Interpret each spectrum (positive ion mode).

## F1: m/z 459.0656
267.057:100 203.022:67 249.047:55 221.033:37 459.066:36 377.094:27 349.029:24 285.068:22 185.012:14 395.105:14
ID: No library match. Formula candidates: C12H21N4O11P2+ (95% of fragment height). Observed at 57 s.

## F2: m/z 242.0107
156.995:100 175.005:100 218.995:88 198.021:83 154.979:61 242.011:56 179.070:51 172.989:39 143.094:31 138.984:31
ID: Likely iron adduct ion: FeC8H12NO4+. Observed at 55 s.

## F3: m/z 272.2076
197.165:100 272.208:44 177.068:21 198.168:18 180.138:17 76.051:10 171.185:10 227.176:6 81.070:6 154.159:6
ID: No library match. Formula candidates: C12H26N5O2+ (72% of fragment height). Small ions: 171.185 C10H23N2+. Observed at 54 s.

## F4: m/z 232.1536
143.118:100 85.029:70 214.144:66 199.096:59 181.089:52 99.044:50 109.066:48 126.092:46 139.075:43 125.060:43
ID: Best ion formula, uncertain: C11H22NO4+. Observed at 54 s.

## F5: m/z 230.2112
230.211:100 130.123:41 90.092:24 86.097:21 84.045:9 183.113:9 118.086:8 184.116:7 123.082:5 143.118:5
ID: Likely formula C13H27NO2 ([M+H]+, ion C13H28NO2+). Observed at 60 s.
Fragment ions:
84.045 = C4H6NO+
86.097 = C5H12N+
90.092 = C4H12NO+
118.086 = C5H12NO2+
130.123 = C7H16NO+
230.211 = C13H28NO2+ (precursor)

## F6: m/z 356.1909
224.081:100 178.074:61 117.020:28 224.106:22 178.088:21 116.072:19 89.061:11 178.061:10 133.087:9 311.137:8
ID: Best ion formula, uncertain: C14H30NO9+. A better scan would help confirm this. Much of the strong signal is not assigned to this ion. Observed at 49 s.

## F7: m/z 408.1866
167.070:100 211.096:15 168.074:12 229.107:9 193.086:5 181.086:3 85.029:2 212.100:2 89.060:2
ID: Tentatively COc1cc(CC(O)CO)cc(OC)c1OC1OC(CO)C(O)C(O)C1O or a related isomer (C17H26O10, [M+NH4]+). Observed at 52 s.
Fragment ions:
167.070 = C9H11O3+
193.086 = C11H13O3+
211.096 = C11H15O4+
229.107 = C11H17O5+
Possible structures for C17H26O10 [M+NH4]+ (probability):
COc1cc(CC(O)CO)cc(OC)c1OC1OC(CO)C(O)C(O)C1O (0.53)
Todatriol glucoside, COc1cc(CC(O)COC2OC(CO)C(O)C(O)C2O)cc(O)c1OC (0.10)
COc1cc(CC(O)COC2OC(CO)C(O)C(O)C2O)cc(OC)c1O (0.06)
none of these (0.31)

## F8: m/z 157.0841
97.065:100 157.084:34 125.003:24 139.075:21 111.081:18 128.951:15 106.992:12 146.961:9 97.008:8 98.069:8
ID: Best ion formula, uncertain: C6H14NaO3+. The call may need more than this one scan. Observed at 53 s.
Fragment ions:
97.065 = C6H9O+
157.084 = C6H14NaO3+ (precursor)

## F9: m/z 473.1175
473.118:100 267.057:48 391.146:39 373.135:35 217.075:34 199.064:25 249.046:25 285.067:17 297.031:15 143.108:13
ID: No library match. Formula candidates: C21H26N2NaO5S2+ (95% of fragment height). Observed at 59 s.

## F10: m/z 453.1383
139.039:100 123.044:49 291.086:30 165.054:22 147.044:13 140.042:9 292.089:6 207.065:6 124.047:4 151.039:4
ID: Tentatively Catechin 7-O-glucopyranoside, OCC1OC(Oc2cc(O)c3c(c2)OC(c2ccc(O)c(O)c2)C(O)C3)C(O)C(O)C1O or a related isomer (C21H24O11, [M+H]+). Likely class: Flavonoids. Observed at 59 s.
Fragment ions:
123.044 = C7H7O2+
139.039 = C7H7O3+
147.044 = C9H7O2+
165.054 = C9H9O3+
207.065 = C11H11O4+
291.086 = C15H15O6+
Possible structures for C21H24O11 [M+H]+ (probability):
Catechin 7-O-glucopyranoside, OCC1OC(Oc2cc(O)c3c(c2)OC(c2ccc(O)c(O)c2)C(O)C3)C(O)C(O)C1O (0.50)
Catechin-5-O-glucoside, OCC1OC(Oc2cc(O)cc3c2CC(O)C(c2ccc(O)c(O)c2)O3)C(O)C(O)C1O (0.17)
Catechin 4'-O-glucopyranoside, OCC1OC(Oc2ccc(C3Oc4cc(O)cc(O)c4CC3O)cc2O)C(O)C(O)C1O (0.07)
Catechin 3'-glucoside, OCC1OC(Oc2cc(C3Oc4cc(O)cc(O)c4CC3O)ccc2O)C(O)C(O)C1O (0.05)
none of these (0.21)

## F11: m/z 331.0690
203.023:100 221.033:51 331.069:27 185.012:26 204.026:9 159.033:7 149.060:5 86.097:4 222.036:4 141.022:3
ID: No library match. Formula candidates: C13H16ClN2O6+ (93% of fragment height). Precursor loses C6H10O4 to 185.012. Observed at 56 s.

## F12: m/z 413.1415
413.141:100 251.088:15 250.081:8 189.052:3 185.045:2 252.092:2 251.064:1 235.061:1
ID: Tentatively COc1cc(CC(O)CO)cc(OC)c1OC1OC(CO)C(O)C(O)C1O or a related isomer (C17H26O10, [M+Na]+). Observed at 53 s.
Fragment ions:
185.045 = C8H9O5+
189.052 = C9H10NaO3+
250.081 = C11H15NaO5+•
251.088 = C11H16NaO5+
413.141 = C17H26NaO10+ (precursor)
Possible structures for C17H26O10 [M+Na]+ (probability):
COc1cc(CC(O)CO)cc(OC)c1OC1OC(CO)C(O)C(O)C1O (0.62)
none of these (0.38)

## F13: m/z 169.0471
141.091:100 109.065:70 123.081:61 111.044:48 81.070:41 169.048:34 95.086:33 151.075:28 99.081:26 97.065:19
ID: Best ion formula, uncertain: C6H10NaO4+. The call may need more than this one scan. Much of the strong signal is not assigned to this ion. Observed at 55 s.

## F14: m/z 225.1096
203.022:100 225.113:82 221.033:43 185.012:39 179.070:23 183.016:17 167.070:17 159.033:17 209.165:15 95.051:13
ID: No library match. Formula: undetermined. Observed at 54 s.

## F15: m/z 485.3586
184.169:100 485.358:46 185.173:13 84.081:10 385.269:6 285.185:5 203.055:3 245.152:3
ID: Best ion formula, uncertain: C26H49N2O6+. Observed at 53 s.
Fragment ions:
84.081 = C5H10N+
184.169 = C11H22NO+
385.269 = C20H37N2O5+
485.358 = C26H49N2O6+ (precursor)
Possible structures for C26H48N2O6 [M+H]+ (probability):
CC1(C)CC(O)CC(C)(C)N1CCOC(=O)CCC(=O)OCCN1C(C)(C)CC(O)CC1(C)C (in silico) (0.16)
none of these (0.84)

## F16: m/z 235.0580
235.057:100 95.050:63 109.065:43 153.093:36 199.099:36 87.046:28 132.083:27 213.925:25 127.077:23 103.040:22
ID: Best ion formula, uncertain: C10H12NaO5+. Another ion of the same compound would help confirm this. Observed at 63 s.

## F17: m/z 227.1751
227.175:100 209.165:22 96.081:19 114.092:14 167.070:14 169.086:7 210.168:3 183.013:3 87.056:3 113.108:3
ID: Composition C12H23N2O2+; not identified further. A better scan would help confirm this. Observed at 57 s.
Fragment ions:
87.056 = C3H7N2O+
96.081 = C6H10N+
113.108 = C6H13N2+
114.092 = C6H12NO+
209.165 = C12H21N2O+
227.175 = C12H23N2O2+ (precursor)

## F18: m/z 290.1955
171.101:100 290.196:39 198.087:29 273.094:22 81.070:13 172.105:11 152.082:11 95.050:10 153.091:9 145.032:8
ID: Best ion formula, uncertain: C14H28NO5+. A better scan would help confirm this. Observed at 54 s.
Fragment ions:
81.070 = C6H9+
95.050 = C6H7O+
153.091 = C9H13O2+
171.101 = C9H15O3+
290.196 = C14H28NO5+ (precursor)

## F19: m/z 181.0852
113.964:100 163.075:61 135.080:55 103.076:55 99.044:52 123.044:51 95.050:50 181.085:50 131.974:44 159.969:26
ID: Composition C10H13O3+; not identified further. Observed at 49 s.
Fragment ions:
95.050 = C6H7O+
99.044 = C5H7O2+
123.044 = C7H7O2+
135.080 = C9H11O+
163.075 = C10H11O2+
181.085 = C10H13O3+ (precursor)

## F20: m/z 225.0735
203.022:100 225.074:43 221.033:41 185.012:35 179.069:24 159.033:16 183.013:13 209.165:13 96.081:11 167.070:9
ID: Best ion formula, uncertain: C9H14NaO5+. Another ion of the same compound would help confirm this. Much of the strong signal is not assigned to this ion. Observed at 55 s.

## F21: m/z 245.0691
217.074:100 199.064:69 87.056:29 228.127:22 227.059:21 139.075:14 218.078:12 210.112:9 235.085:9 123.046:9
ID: Likely metal adduct ion. A better scan would help confirm this. Observed at 60 s.

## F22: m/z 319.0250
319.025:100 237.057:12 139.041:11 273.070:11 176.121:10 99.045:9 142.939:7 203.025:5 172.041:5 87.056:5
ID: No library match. Formula: undetermined. Small ions: 87.056 C3H7N2O+. Observed at 58 s.

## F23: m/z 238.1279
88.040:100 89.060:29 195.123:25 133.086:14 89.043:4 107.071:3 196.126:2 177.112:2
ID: Likely 2-[2-[2-(2-hydroxyethoxy)ethoxy]ethoxy]ethyl carbamate, NC(=O)OCCOCCOCCOCCO (C9H19NO6, [M+H]+). Likely class: Carboxylic acids and derivatives. Observed at 52 s.
Fragment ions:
88.040 = C3H6NO2+
89.060 = C4H9O2+ (piece *CCOCCO)
195.123 = C8H19O5+
Possible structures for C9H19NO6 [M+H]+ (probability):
2-[2-[2-(2-hydroxyethoxy)ethoxy]ethoxy]ethyl carbamate, NC(=O)OCCOCCOCCOCCO (0.73)
none of these (0.27)

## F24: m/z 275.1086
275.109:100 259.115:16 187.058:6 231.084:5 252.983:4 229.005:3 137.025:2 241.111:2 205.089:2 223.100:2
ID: Likely calcium adduct ion: CaC10H23N2O2S+. Observed at 53 s.

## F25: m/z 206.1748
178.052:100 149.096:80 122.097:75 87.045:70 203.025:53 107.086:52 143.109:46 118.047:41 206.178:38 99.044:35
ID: Best ion formula, uncertain: C10H24NO3+. Much of the strong signal is not assigned to this ion. Observed at 58 s.

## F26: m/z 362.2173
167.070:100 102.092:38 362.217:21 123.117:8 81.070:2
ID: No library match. Formula candidates: C17H32NO7+ (95% of fragment height). Under C17H32NO7+: main product ions: 167.070 C9H11O3+, 123.117 C9H15+. Observed at 48 s.

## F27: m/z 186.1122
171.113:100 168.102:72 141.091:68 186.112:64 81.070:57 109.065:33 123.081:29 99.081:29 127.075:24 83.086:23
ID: Composition C9H16NO3+; not identified further. Observed at 53 s.
Fragment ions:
81.070 = C6H9+
83.086 = C6H11+
99.081 = C6H11O+
109.065 = C7H9O+
123.081 = C8H11O+
127.075 = C7H11O2+
141.091 = C8H13O2+
168.102 = C9H14NO2+
186.112 = C9H16NO3+ (precursor)

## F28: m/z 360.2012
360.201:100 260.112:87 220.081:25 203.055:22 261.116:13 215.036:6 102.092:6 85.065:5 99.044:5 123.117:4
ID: Best ion formula, uncertain: C17H30NO7+. A better scan would help confirm this. Observed at 59 s.
Fragment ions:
85.065 = C5H9O+
99.044 = C5H7O2+
102.092 = C5H12NO+
123.117 = C9H15+
203.055 = C8H11O6+
220.081 = C8H14NO6+
260.112 = C11H18NO6+
360.201 = C17H30NO7+ (precursor)

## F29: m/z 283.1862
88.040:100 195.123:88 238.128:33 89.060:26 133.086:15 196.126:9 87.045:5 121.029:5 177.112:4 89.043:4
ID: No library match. Formula candidates: C11H27N2O6+ (84% of fragment height). Precursor loses C2H7N to 238.128. Small ions: 89.060 C4H9O2+. Often a marker: 89.060 (polyethylene glycol unit); isomers are possible. Observed at 51 s.

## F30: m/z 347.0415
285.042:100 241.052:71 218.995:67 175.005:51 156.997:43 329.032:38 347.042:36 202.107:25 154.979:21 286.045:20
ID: Likely metal adduct ion. Observed at 56 s.

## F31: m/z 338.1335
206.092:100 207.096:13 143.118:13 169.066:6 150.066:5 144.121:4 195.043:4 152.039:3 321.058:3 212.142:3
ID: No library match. Formula candidates: C16H21FN3O2S+ (72% of fragment height). If right, neutral C16H20FN3O2S, [M+H]+. Under C16H21FN3O2S+: main product ions: 206.092 C10H12N3O2+, 169.066 C9H10FO2+, 150.066 C7H8N3O+, 143.118 C7H15N2O+. Observed at 56 s.

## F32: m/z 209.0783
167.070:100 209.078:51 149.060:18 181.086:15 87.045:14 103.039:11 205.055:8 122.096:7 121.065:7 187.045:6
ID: Likely formula C9H14O4 ([M+Na]+, ion C9H14NaO4+). Another ion of the same compound would help confirm this. Observed at 55 s.
Fragment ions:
87.045 = C4H7O2+
103.039 = C4H7O3+
121.065 = C8H9O+
149.060 = C9H9O2+
167.070 = C9H11O3+
209.078 = C9H14NaO4+ (precursor)

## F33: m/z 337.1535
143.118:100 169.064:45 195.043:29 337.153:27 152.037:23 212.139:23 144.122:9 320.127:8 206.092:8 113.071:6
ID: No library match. Formula candidates: C12H25N4O5S+ (87% of fragment height); C15H22ClN6O+ (85% of fragment height). If right, neutral C12H24N4O5S, [M+H]+. Under C12H25N4O5S+: assigned ions: 320.127 C12H22N3O5S+, 212.139 C10H18N3O2+, 206.092 C10H12N3O2+, 195.043 C5H11N2O4S+, 152.037 C4H10NO3S+, 143.118 C7H15N2O+, 113.071 C5H9N2O+. Observed at 58 s.

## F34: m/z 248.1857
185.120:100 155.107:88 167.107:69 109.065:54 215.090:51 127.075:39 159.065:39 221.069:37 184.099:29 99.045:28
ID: Likely formula C12H22O4 ([M+NH4]+, ion C12H26NO4+). Observed at 49 s.

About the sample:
Organism: Homo sapiens
Acquired on: Q Exactive
Preparation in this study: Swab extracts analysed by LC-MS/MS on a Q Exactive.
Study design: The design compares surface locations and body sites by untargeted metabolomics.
Material: skin swab
Data set: MS Human habitat Group 3
Tags: Human Habitats, Environmental Chemistry, GNPS, MS 2016
